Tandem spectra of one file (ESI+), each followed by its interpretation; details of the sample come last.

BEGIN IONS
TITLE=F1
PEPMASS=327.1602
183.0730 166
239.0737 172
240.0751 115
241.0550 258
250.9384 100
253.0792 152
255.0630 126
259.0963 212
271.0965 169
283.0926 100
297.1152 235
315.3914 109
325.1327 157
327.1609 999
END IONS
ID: Ion formula C20H23O4+; adduct and structure open. This scan alone may not settle the call. Retention time: 7.0 min.

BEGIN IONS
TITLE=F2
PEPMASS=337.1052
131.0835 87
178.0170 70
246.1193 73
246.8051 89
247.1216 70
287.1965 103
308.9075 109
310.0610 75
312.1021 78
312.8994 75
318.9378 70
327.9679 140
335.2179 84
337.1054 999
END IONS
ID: Best ion formula, uncertain: C20H17O5+. This scan alone may not settle the call. Retention time: 7.0 min.

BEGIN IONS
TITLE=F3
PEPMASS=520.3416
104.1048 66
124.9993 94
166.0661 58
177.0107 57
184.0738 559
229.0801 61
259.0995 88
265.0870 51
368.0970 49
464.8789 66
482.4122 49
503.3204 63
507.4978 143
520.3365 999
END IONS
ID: A weak lead: LPC 18:2, C26H50NO7P, [M+H]+. Estimated probability 0.58. Retention time: 7.0 min.

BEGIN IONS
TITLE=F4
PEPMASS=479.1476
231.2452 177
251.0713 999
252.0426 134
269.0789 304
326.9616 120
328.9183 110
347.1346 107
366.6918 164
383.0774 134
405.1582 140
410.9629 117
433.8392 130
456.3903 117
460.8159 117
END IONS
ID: Best ion formula, uncertain: C28H24NaO6+. This scan alone may not settle the call. Much of the strong signal is not assigned to this ion. Retention time: 7.1 min.

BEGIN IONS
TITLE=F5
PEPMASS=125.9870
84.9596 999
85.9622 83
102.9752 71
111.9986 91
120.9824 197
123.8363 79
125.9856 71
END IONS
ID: Likely inorganic or metal-containing ion. Estimated probability 0.80. Retention time: 7.1 min.

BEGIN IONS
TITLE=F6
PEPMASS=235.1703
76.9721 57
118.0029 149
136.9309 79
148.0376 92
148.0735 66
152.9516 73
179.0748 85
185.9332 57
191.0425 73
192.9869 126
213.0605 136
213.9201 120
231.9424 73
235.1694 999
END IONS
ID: Best ion formula, uncertain: C15H23O2+. This scan alone may not settle the call. Retention time: 7.1 min.

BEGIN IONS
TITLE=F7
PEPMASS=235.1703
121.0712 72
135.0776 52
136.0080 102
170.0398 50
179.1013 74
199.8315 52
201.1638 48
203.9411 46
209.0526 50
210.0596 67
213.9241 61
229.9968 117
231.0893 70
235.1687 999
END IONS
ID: Ion formula C15H23O2+; adduct and structure open. This scan alone may not settle the call. Retention time: 7.2 min.

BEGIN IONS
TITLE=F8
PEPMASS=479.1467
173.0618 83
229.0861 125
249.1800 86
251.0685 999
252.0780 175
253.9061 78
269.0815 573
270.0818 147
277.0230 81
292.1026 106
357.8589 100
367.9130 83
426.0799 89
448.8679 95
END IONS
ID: Ion formula C28H24NaO6+; adduct and structure open. This scan alone may not settle the call. Estimated probability 0.97. Retention time: 7.2 min.

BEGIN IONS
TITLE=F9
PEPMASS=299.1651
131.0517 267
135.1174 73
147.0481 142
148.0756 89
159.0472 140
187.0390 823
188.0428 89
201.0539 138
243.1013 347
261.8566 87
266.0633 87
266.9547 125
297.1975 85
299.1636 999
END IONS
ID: C19H23O3+; most likely C19H22O3 as [M+H]+. No structure assigned. Estimated probability 0.83. Retention time: 7.3 min.
Candidates for C19H22O3 [M+H]+, with the chance of each: 7-hydroxy-6,8-bis(3-methylbut-2-enyl)chromen-2-one, CC(C)=CCc1cc2ccc(=O)oc2c(CC=C(C)C)c1O (0.32); 7-hydroxy-5,6-bis(3-methylbut-2-enyl)chromen-2-one, CC(C)=CCc1c(O)cc2oc(=O)ccc2c1CC=C(C)C (0.05); Balsamiferone, CC(C)=CCc1cc2cc(CC=C(C)C)c(=O)oc2cc1O (0.05); none of these (0.58)

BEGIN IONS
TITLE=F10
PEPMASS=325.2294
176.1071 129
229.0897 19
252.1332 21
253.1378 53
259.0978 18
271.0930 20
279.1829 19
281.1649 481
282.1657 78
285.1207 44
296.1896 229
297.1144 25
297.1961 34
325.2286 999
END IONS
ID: Best ion formula, uncertain: C21H29N2O+. This scan alone may not settle the call. Estimated probability 0.81. Retention time: 7.3 min.

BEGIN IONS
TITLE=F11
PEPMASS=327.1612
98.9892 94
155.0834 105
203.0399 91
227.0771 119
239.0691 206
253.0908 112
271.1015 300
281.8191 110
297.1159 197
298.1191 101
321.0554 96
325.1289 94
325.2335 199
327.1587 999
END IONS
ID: Ion formula C20H23O4+; adduct and structure open. This scan alone may not settle the call. Retention time: 7.3 min.

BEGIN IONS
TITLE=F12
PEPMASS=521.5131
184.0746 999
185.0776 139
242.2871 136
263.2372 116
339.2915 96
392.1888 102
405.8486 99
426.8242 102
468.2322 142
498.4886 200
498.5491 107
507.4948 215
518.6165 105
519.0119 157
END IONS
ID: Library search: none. No confident formula. Retention time: 7.4 min.

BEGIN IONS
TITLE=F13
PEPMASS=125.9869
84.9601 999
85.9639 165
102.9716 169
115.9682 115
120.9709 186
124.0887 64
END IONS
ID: Reads as calcium adduct ion (CaC3H4NO2+). This scan alone may not settle the call. Estimated probability 0.86. Retention time: 7.4 min.

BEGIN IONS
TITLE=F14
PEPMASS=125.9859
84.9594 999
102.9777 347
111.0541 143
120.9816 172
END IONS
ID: Reads as calcium adduct ion (CaC3H4NO2+). This scan alone may not settle the call. Estimated probability 0.87. Retention time: 7.4 min.

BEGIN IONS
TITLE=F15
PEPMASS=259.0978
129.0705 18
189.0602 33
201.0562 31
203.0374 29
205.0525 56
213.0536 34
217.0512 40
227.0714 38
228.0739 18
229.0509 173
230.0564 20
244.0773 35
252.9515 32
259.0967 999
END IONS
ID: C15H15O4+; most likely C15H14O4 as [M+H]+. No structure assigned. Estimated probability 0.86. Retention time: 7.5 min.
Candidates for C15H14O4 [M+H]+, with the chance of each: Xanthoxyletin, COc1c2c(cc3oc(=O)ccc13)OC(C)(C)C=C2 (0.24); 5-Methoxyseselin, COc1cc2c(c3oc(=O)ccc13)C=CC(C)(C)O2 (0.07); none of these (0.69)

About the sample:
Organism: Citrus sinensis
Instrument: maXis 4G
Preparation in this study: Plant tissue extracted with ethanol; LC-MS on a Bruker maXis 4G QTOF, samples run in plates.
This injection: material: Budwood; health: Survivor; hlb disease rating: 1.5; strain: Hamlin; genotype: rootstock: Swingle
Study: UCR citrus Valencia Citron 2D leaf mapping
